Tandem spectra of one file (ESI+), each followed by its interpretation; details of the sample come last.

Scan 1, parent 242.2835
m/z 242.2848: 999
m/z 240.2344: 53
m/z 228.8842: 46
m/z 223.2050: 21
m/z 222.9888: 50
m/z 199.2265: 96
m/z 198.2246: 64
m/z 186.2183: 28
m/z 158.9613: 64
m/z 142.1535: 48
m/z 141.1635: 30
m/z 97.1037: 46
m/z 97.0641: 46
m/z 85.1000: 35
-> Tentative composition C16H36N+. tR 14.6 min.

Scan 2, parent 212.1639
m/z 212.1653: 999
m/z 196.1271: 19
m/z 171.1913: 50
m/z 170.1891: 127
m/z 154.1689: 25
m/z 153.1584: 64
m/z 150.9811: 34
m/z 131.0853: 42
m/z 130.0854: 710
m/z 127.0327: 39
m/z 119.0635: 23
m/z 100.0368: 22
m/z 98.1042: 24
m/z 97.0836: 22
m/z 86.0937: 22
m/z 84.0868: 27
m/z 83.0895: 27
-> Ion formula C12H22NO2+; adduct and structure open. This scan alone may not settle the call. tR 14.6 min.
Possible structures for C12H21NO2 [M+H]+ (probability): 1-cyclohexylpiperidine-2-carboxylic acid, O=C(O)C1CCCCN1C1CCCCC1 22%; 1-(cyclohexylamino)cyclopentane-1-carboxylic acid, O=C(O)C1(NC2CCCCC2)CCCC1 18%; cyclohexyl piperidine-2-carboxylate, O=C(OC1CCCCC1)C1CCCCN1 4%; not listed 56%
Assigned peaks: 130.0854: C6H12NO2+ (C6H10 lost); 131.0853: C10H11+ (C2H11NO2 lost); 212.1653: C12H22NO2+ (precursor)

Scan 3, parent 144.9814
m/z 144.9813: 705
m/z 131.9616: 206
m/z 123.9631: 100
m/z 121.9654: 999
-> Reads as inorganic or metal-containing ion. tR 14.6 min.

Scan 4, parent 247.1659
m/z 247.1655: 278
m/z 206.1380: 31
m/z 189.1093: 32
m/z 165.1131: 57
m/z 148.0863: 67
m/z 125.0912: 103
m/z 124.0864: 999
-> Tentative composition C12H19N6+. tR 14.6 min.
Assigned peaks: 124.0864: C6H10N3+ (C6H9N3 lost); 148.0863: C8H10N3+ (C4H9N3 lost); 165.1131: C8H13N4+ (C4H6N2 lost); 247.1655: C12H19N6+ (precursor)

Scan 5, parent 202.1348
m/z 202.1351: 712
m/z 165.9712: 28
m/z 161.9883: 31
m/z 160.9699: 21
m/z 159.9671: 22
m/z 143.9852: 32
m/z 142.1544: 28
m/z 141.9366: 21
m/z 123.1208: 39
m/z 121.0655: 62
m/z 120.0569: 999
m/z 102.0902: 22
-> Ion formula C11H21ClN+; adduct and structure open. This scan alone may not settle the call. tR 14.6 min.
Assigned peaks: 120.0569: C5H11ClN+ (C6H10 lost); 202.1351: C11H21ClN+ (precursor)

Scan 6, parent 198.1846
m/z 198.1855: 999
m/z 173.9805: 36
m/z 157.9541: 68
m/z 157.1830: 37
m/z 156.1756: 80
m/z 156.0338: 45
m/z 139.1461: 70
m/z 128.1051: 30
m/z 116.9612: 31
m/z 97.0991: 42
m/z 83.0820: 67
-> Tentative composition C12H24NO+. tR 14.7 min.

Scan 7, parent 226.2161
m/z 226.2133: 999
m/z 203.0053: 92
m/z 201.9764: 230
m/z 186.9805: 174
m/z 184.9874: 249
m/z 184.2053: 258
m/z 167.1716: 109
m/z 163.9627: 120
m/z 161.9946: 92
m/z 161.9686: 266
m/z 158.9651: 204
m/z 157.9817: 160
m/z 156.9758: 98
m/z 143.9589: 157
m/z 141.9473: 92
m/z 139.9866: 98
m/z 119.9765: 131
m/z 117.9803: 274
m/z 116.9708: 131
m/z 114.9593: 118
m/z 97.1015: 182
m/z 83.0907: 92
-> Precursor loses C2H2O to 184.2053. Fragments with one fitting formula: 97.1015 C7H13+. Formula: undetermined. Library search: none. tR 14.7 min.

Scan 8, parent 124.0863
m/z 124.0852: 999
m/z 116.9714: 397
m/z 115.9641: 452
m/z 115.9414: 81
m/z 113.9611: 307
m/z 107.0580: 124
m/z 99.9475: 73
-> Reads as inorganic or metal-containing ion. tR 14.7 min.

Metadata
Organism or sample type: Mus musculus
Acquired on: maXis
Study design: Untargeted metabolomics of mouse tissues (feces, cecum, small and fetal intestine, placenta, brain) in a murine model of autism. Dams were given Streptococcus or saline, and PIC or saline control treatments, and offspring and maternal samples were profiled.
Data set: CalTech murine model autism study
Accession: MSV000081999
